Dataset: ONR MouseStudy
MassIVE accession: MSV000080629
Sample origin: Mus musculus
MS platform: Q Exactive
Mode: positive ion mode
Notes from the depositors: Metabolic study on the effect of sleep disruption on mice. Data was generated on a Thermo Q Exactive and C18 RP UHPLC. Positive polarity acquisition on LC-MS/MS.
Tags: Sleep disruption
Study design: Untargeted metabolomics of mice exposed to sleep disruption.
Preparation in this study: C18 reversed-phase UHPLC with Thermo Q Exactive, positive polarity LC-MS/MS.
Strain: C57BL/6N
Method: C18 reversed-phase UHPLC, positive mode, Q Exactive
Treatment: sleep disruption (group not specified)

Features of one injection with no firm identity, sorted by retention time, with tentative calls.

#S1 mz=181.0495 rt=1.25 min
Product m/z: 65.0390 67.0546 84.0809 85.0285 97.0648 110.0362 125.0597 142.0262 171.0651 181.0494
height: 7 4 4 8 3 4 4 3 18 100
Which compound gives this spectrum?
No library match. No formula scored well. Small ions: 85.0285 C4H5O2+, 67.0546 C5H7+, 65.0390 C5H5+.

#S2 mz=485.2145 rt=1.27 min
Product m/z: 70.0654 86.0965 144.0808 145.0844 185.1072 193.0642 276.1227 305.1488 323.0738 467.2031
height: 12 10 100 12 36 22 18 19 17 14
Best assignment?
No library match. Ranked ion formulas (unconfirmed): C22H33N2O10+ (score 0.25, explains 91%). Losses from the precursor: H2O to 467.2031. Small ions: 144.0808 C10H10N+, 86.0965 C5H12N+, 70.0654 C4H8N+.

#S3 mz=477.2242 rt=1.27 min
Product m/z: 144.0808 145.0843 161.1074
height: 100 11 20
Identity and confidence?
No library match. Ranked ion formulas (unconfirmed): C25H34KN4O3+ (score 0.53, explains 100%). If right, neutral C25H34N4O3, [M+K]+. If C25H34KN4O3+: peaks explained: 161.1074 C10H13N2+, 144.0808 C10H10N+.

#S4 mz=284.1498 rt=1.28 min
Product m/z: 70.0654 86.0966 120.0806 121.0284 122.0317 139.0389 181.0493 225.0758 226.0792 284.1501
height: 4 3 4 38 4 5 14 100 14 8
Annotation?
Fragments: 225.0758 C11H13O5+, 181.0493 C9H9O4+, 139.0389 C7H7O3+, 121.0284 C7H5O2+, 70.0654 C4H8N+. Ion C14H22NO5+, likely [M]+ of C14H22NO5; structure open.
Structure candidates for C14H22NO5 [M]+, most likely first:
15% COc1cc(C(=O)OCC[N+](C)(C)C)cc(OC)c1O (in silico)
85% not listed

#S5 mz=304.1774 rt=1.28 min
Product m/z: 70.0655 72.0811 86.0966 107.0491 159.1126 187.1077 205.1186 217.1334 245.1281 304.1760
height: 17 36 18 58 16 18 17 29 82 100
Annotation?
Ion formula probably C14H26NO6+. A better scan would help confirm this.

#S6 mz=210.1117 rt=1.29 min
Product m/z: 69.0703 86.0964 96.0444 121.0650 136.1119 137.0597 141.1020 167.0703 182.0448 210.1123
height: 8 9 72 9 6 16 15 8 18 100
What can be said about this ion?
Assigned ions: 137.0597 C8H9O2+, 96.0444 C5H6NO+. Ion formula probably C11H16NO3+. Possibly formed in the source.

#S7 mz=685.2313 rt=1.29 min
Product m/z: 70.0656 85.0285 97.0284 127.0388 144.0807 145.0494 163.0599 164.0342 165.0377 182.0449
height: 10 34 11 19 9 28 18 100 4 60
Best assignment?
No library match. No formula scored well. Small ions: 144.0807 C10H10N+, 85.0285 C4H5O2+, 70.0656 C4H8N+.

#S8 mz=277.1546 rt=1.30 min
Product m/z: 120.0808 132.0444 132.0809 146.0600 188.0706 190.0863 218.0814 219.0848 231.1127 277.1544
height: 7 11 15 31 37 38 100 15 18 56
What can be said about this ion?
Main product ions: 218.0814 C12H12NO3+, 190.0863 C11H12NO2+, 188.0706 C11H10NO2+, 146.0600 C9H8NO+. Ion formula probably C15H21N2O3+.

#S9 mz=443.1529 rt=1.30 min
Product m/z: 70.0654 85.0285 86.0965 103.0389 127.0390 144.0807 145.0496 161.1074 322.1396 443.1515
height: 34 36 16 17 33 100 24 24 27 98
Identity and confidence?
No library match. Ranked ion formulas (unconfirmed): C16H23N6O9+ (score 0.26, explains 100%). Small ions: 144.0807 C10H10N+, 85.0285 C4H5O2+, 70.0654 C4H8N+. Commonly read as 70.0654 (proline immonium), though other structures fit.

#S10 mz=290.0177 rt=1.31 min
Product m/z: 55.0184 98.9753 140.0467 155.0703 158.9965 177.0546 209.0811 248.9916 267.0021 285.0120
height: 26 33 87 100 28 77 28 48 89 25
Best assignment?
Probably not a sample metabolite as such: calcium adduct ion, CaC8H12NO8+.

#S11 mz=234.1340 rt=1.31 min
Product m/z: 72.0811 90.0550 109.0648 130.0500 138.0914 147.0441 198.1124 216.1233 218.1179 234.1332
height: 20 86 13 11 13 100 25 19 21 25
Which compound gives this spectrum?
Fragments: 198.1124 C10H16NO3+, 90.0550 C3H8NO2+. Ion C10H20NO5+, likely [M+H]+ of C10H19NO5; structure open.
Structure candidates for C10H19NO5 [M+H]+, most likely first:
48% CC(O)C(C)(C)C(O)C(=O)NCCC(=O)O
52% not listed

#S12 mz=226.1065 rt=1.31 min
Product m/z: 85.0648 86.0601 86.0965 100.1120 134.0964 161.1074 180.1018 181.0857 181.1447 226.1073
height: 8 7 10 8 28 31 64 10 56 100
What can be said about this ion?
Peaks explained: 181.0857 C10H13O3+, 180.1018 C10H14NO2+, 134.0964 C9H12N+, 86.0965 C5H12N+. Ion C11H16NO4+, likely [M+H]+ of C11H15NO4; structure open.

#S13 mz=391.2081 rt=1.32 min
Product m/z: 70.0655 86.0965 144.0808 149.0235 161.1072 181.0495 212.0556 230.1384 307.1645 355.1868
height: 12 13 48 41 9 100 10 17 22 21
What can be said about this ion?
Ion C17H31N2O8+, likely [M+H]+ of C17H30N2O8; structure open. A better scan would help confirm this.
Structure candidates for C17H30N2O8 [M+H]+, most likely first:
12% CC(C)CC(NCC(=O)C(O)C(O)C(O)CO)C(=O)N1CCCC1C(=O)O (in silico)
88% not listed

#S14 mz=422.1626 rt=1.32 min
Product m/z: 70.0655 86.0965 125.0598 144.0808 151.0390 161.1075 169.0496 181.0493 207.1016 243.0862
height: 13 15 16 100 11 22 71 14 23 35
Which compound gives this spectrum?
Ion formula probably C17H28NO11+. A better scan would help confirm this.

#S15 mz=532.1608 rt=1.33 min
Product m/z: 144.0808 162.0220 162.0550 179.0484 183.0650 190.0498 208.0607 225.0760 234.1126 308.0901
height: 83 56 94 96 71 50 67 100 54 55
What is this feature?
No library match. No formula scored well. Small ions: 144.0808 C10H10N+.

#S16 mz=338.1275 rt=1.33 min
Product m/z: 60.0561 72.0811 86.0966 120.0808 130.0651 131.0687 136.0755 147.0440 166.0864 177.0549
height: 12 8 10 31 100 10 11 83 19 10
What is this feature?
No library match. No formula scored well. Small ions: 130.0651 C9H8N+, 120.0808 C8H10N+, 86.0966 C5H12N+. Commonly read as 130.0651 (indole methylene), 120.0808 (phenylalanine immonium), though other structures fit.

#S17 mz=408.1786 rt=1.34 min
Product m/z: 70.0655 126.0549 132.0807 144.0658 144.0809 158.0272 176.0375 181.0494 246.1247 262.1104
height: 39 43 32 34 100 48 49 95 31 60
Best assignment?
Ion formula probably C16H30N3O7S+. The call may need more than this one scan.

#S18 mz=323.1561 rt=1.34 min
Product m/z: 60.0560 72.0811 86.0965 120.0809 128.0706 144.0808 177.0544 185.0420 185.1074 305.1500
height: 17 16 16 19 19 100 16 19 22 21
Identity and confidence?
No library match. No formula scored well. Small ions: 144.0808 C10H10N+, 120.0809 C8H10N+, 86.0965 C5H12N+. Commonly read as 120.0809 (phenylalanine immonium), 86.0965 (leucine or isoleucine immonium), though other structures fit.

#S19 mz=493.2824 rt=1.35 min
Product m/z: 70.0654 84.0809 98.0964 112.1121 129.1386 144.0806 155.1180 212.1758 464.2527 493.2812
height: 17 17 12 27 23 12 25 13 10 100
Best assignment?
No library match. Ranked ion formulas (unconfirmed): C25H41N4O4S+ (score 0.20, explains 95%); C28H37N4O4+ (score 0.16, explains 100%). Small ions: 129.1386 C7H17N2+, 112.1121 C7H14N+, 84.0809 C5H10N+. Commonly read as 84.0809 (lysine or pipecolate immonium), though other structures fit.

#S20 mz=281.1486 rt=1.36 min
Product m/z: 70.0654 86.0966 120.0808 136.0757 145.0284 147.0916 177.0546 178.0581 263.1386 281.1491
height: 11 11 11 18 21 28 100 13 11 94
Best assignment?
Ion C14H21N2O4+, likely [M+H]+ of C14H20N2O4; structure open. A better scan would help confirm this.

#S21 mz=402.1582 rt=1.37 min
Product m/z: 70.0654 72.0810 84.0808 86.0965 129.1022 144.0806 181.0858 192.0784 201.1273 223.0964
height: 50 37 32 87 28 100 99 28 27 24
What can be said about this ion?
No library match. Ranked ion formulas (unconfirmed): C20H25N3O4P+ (score 0.49, explains 100%); C21H25ClN3O3+ (score 0.47, explains 100%). Small ions: 144.0806 C10H10N+, 86.0965 C5H12N+, 70.0654 C4H8N+. Commonly read as 86.0965 (leucine or isoleucine immonium), 70.0654 (proline immonium), though other structures fit.

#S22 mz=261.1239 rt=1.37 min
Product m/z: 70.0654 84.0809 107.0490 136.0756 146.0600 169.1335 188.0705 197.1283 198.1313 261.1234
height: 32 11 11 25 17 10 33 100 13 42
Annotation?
Peaks explained: 188.0705 C11H10NO2+, 136.0756 C8H10NO+, 70.0654 C4H8N+. Ion formula probably C14H17N2O3+.

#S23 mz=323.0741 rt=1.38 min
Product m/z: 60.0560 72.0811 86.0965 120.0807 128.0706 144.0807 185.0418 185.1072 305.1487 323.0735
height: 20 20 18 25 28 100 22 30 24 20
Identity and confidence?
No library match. No formula scored well. Small ions: 144.0807 C10H10N+, 120.0807 C8H10N+, 72.0811 C4H10N+. Commonly read as 120.0807 (phenylalanine immonium), though other structures fit.

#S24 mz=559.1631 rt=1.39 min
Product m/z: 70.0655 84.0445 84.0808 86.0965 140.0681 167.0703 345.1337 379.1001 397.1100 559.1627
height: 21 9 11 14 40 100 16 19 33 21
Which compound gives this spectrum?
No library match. No formula scored well. Losses from the precursor: C6H10O5 to 397.1100, C6H12O6 to 379.1001. Small ions: 86.0965 C5H12N+, 84.0808 C5H10N+, 70.0655 C4H8N+. Commonly read as 70.0655 (proline immonium), though other structures fit.

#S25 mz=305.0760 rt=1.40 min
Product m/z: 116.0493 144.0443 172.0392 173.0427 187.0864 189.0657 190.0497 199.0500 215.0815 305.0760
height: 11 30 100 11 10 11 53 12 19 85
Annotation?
Main product ions: 215.0815 C12H11N2O2+, 199.0500 C11H7N2O2+, 190.0497 C10H8NO3+, 172.0392 C10H6NO2+, 144.0443 C9H6NO+, 116.0493 C8H6N+. Tentatively 2-(2-oxo-1,2-dihydroquinoline-4-carboxamido)succinic acid, O=C(O)CC(NC(=O)c1cc(O)nc2ccccc12)C(=O)O or a related isomer (C14H12N2O6, [M+H]+).
Structure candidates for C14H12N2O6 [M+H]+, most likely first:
30% 2-(2-oxo-1,2-dihydroquinoline-4-carboxamido)succinic acid, O=C(O)CC(NC(=O)c1cc(O)nc2ccccc12)C(=O)O
70% not listed

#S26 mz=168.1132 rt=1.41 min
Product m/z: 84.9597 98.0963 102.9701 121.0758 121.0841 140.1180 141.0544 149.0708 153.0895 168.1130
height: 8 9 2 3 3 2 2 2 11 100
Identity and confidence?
Peaks explained: 140.1180 C7H14N3+, 121.0758 C7H9N2+, 98.0963 C6H12N+. Ion C8H14N3O+, likely [M+H]+ of C8H13N3O; structure open.

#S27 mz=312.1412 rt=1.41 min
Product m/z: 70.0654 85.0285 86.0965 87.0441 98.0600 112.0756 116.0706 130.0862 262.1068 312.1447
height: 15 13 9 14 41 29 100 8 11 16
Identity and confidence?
Peaks explained: 116.0706 C5H10NO2+, 112.0756 C6H10NO+, 98.0600 C5H8NO+. Ion C15H22NO6+, likely [M+H]+ of C15H21NO6; structure open.

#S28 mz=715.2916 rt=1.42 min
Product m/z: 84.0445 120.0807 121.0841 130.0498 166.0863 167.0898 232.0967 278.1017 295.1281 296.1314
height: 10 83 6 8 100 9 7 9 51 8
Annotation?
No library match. No formula scored well. Small ions: 130.0498 C5H8NO3+, 120.0807 C8H10N+, 84.0445 C4H6NO+. Commonly read as 120.0807 (phenylalanine immonium), though other structures fit.

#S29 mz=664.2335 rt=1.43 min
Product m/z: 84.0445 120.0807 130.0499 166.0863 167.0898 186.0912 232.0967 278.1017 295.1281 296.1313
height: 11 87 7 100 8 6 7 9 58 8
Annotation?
Ion C29H35N7NaO10+, likely [M+Na]+ of C29H35N7O10; structure open. This ion alone may not settle the call.

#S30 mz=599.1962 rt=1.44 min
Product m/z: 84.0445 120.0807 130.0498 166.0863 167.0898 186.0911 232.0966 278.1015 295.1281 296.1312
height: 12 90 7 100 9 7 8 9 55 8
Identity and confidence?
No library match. No formula scored well. Small ions: 130.0498 C5H8NO3+, 120.0807 C8H10N+, 84.0445 C4H6NO+. Commonly read as 120.0807 (phenylalanine immonium), though other structures fit.
